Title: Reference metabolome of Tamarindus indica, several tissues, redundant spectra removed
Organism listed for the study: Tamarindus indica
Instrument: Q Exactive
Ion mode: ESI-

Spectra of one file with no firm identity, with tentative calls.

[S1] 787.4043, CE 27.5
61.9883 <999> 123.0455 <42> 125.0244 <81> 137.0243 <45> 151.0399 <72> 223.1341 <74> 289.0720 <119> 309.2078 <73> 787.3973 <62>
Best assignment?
Low-mass fragments fit 151.0399 C8H7O3-, 125.0244 C6H5O3-.

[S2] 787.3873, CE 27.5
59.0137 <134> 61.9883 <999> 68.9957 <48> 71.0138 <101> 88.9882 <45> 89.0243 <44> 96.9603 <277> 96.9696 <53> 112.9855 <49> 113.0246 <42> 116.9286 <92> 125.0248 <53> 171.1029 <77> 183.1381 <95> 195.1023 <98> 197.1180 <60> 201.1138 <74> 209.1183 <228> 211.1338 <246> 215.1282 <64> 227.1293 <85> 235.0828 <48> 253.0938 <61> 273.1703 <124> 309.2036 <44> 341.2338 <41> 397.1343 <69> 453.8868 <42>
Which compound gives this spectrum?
Low-mass fragments fit 171.1029 C9H15O3-, 125.0248 C6H5O3-, 71.0138 C3H3O2-, 59.0137 C2H3O2-.

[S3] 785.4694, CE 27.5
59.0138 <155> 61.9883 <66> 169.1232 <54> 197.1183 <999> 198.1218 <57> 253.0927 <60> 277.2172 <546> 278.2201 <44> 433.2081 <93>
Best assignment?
Low-mass fragments fit 169.1232 C10H17O2-, 59.0138 C2H3O2-.

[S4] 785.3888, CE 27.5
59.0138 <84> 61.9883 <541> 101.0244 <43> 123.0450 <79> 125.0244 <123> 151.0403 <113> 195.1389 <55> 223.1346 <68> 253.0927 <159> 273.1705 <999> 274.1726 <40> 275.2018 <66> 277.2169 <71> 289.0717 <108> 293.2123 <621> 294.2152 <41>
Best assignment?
Low-mass fragments fit 125.0244 C6H5O3-, 123.0450 C7H7O2-, 59.0138 C2H3O2-.

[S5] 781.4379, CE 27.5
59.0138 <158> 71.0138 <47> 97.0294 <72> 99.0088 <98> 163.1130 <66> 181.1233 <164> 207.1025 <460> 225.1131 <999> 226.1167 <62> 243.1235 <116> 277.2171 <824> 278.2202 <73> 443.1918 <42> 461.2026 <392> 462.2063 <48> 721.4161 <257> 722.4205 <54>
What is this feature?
Best ion formula, uncertain: C41H65O14-.
Fragment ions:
- m/z 721.4161 C39H61O12- (C2H4O2 lost)
- m/z 461.2026 C21H33O11-
- m/z 443.1918 C21H31O10-
- m/z 277.2171 C18H29O2-
- m/z 243.1235 C12H19O5-
- m/z 225.1131 C12H17O4-
- m/z 207.1025 C12H15O3-
- m/z 181.1233 C11H17O2-
- m/z 163.1130 C11H15O-
- m/z 99.0088 C4H3O3-
- m/z 97.0294 C5H5O2-
- m/z 71.0138 C3H3O2-
- m/z 59.0138 C2H3O2-

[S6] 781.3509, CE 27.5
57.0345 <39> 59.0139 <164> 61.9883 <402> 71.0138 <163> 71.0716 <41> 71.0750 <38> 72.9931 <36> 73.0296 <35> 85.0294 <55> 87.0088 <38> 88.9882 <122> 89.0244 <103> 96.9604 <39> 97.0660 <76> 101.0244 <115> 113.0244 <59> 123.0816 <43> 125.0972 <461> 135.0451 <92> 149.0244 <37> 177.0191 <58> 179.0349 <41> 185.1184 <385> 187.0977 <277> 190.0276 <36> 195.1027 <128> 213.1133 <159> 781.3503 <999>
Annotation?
Low-mass fragments fit 149.0244 C8H5O3-, 125.0972 C8H13O-, 123.0816 C8H11O-, 113.0244 C5H5O3-, 101.0244 C4H5O3-, 97.0660 C6H9O-, 89.0244 C3H5O3-, 87.0088 C3H3O3-, 85.0294 C4H5O2-, 73.0296 C3H5O2-, 72.9931 C2HO3-, 71.0138 C3H3O2-, 59.0139 C2H3O2-, 57.0345 C3H5O-.

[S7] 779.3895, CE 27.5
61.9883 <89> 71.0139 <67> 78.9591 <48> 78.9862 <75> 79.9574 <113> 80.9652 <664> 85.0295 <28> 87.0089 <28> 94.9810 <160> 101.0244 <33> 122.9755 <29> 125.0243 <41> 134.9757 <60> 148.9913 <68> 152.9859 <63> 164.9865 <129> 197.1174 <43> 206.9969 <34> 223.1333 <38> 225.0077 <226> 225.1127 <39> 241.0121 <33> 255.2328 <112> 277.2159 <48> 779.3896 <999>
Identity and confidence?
Low-mass fragments fit 125.0243 C6H5O3-, 71.0139 C3H3O2-.

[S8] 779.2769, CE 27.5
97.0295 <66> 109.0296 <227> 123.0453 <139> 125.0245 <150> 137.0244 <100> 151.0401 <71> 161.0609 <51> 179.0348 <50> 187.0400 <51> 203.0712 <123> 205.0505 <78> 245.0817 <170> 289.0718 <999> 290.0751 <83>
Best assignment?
Best ion formula, uncertain: C37H47O18-.
Fragment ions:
- m/z 289.0718 C15H13O6-
- m/z 245.0817 C14H13O4-
- m/z 205.0505 C11H9O4-
- m/z 203.0712 C12H11O3-
- m/z 187.0400 C11H7O3-
- m/z 179.0348 C9H7O4-
- m/z 161.0609 C10H9O2-
- m/z 151.0401 C8H7O3-
- m/z 137.0244 C7H5O3-
- m/z 125.0245 C6H5O3-
- m/z 123.0453 C7H7O2-
- m/z 109.0296 C6H5O2-
- m/z 97.0295 C5H5O2-

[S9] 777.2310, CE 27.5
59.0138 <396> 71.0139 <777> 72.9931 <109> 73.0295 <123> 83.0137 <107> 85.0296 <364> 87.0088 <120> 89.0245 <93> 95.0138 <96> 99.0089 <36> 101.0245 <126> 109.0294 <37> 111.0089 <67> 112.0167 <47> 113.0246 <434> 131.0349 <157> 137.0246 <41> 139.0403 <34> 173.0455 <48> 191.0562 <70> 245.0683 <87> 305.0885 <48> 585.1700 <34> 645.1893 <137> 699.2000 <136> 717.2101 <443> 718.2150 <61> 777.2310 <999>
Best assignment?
Best ion formula, uncertain: C29H45O24-.
Fragment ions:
- m/z 777.2310 C29H45O24- (precursor)
- m/z 717.2101 C27H41O22- (C2H4O2 lost)
- m/z 699.2000 C27H39O21- (C2H6O3 lost)
- m/z 645.1893 C24H37O20- (C5H8O4 lost)
- m/z 305.0885 C12H17O9-
- m/z 191.0562 C7H11O6-
- m/z 173.0455 C7H9O5-
- m/z 139.0403 C7H7O3-
- m/z 137.0246 C7H5O3-
- m/z 131.0349 C5H7O4-
- m/z 113.0246 C5H5O3-
- m/z 111.0089 C5H3O3-
- m/z 109.0294 C6H5O2-
- m/z 101.0245 C4H5O3-
- m/z 99.0089 C4H3O3-
- m/z 95.0138 C5H3O2-
- m/z 89.0245 C3H5O3-
- m/z 87.0088 C3H3O3-
- m/z 85.0296 C4H5O2-
- m/z 83.0137 C4H3O2-
- m/z 73.0295 C3H5O2-
- m/z 72.9931 C2HO3-
- m/z 71.0139 C3H3O2-
- m/z 59.0138 C2H3O2-

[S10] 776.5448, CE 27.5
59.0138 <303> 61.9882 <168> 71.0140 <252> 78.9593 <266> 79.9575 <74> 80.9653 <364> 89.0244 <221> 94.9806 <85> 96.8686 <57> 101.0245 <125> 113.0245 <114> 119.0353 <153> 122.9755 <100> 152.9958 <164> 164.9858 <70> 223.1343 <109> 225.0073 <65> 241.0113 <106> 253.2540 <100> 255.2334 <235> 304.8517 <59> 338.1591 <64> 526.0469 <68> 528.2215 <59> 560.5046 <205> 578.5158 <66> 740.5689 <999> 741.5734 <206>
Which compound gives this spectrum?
Best ion formula, uncertain: C42H79ClNO9-.
Fragment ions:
- m/z 740.5689 C42H78NO9- (HCl lost)
- m/z 578.5158 C36H68NO4- (C6H11ClO5 lost)
- m/z 560.5046 C36H66NO3-
- m/z 255.2334 C16H31O2-
- m/z 253.2540 C17H33O-
- m/z 223.1343 C13H19O3-
- m/z 152.9958 C4H6ClO4-
- m/z 119.0353 C4H7O4-
- m/z 113.0245 C5H5O3-
- m/z 101.0245 C4H5O3-
- m/z 89.0244 C3H5O3-
- m/z 78.9593 CClO2-
- m/z 71.0140 C3H3O2-
- m/z 59.0138 C2H3O2-

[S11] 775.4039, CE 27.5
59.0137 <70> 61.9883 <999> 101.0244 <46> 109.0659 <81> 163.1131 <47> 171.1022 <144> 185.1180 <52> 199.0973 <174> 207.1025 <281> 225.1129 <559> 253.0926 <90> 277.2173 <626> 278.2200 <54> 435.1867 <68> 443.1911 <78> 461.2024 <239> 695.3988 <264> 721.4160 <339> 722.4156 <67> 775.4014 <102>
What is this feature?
Low-mass fragments fit 109.0659 C7H9O-, 59.0137 C2H3O2-.

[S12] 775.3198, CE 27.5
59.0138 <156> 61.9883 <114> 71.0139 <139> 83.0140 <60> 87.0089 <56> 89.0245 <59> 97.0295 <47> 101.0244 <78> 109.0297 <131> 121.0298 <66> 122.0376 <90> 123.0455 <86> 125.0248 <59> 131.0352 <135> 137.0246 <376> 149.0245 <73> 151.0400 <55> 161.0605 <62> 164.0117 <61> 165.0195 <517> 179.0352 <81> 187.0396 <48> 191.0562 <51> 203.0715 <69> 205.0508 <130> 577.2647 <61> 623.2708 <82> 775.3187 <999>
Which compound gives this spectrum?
Low-mass fragments fit 151.0400 C8H7O3-, 131.0352 C5H7O4-, 125.0248 C6H5O3-, 123.0455 C7H7O2-, 109.0297 C6H5O2-, 101.0244 C4H5O3-, 97.0295 C5H5O2-, 89.0245 C3H5O3-, 87.0089 C3H3O3-, 83.0140 C4H3O2-, 71.0139 C3H3O2-, 59.0138 C2H3O2-.

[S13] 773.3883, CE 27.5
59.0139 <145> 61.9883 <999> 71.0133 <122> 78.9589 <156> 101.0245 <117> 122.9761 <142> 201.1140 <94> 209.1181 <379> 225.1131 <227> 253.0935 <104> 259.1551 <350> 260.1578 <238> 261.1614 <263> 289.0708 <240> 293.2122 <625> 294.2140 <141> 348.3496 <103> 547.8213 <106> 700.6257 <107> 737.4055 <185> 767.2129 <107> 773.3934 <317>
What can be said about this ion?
Low-mass fragments fit 101.0245 C4H5O3-, 59.0139 C2H3O2-.

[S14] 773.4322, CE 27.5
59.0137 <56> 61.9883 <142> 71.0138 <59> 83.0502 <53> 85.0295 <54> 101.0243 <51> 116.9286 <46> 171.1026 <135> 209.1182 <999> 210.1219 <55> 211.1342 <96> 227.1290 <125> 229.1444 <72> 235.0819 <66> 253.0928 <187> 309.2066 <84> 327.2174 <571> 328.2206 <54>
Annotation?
Best ion formula, uncertain: C39H65O15-.
Fragment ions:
- m/z 327.2174 C18H31O5-
- m/z 309.2066 C18H29O4-
- m/z 253.0928 C9H17O8-
- m/z 235.0819 C9H15O7-
- m/z 229.1444 C12H21O4-
- m/z 227.1290 C12H19O4-
- m/z 211.1342 C12H19O3-
- m/z 209.1182 C12H17O3-
- m/z 171.1026 C9H15O3-
- m/z 101.0243 C4H5O3-
- m/z 85.0295 C4H5O2-
- m/z 83.0502 C5H7O-
- m/z 71.0138 C3H3O2-
- m/z 59.0137 C2H3O2-

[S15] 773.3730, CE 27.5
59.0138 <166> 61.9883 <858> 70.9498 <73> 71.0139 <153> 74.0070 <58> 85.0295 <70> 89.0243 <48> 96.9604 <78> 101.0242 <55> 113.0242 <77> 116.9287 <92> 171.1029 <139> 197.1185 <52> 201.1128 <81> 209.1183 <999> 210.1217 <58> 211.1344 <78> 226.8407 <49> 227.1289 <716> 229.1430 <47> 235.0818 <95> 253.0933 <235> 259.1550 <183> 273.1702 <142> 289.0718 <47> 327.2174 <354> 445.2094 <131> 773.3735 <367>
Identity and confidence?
Low-mass fragments fit 171.1029 C9H15O3-, 113.0242 C5H5O3-, 101.0242 C4H5O3-, 85.0295 C4H5O2-, 71.0139 C3H3O2-, 59.0138 C2H3O2-.
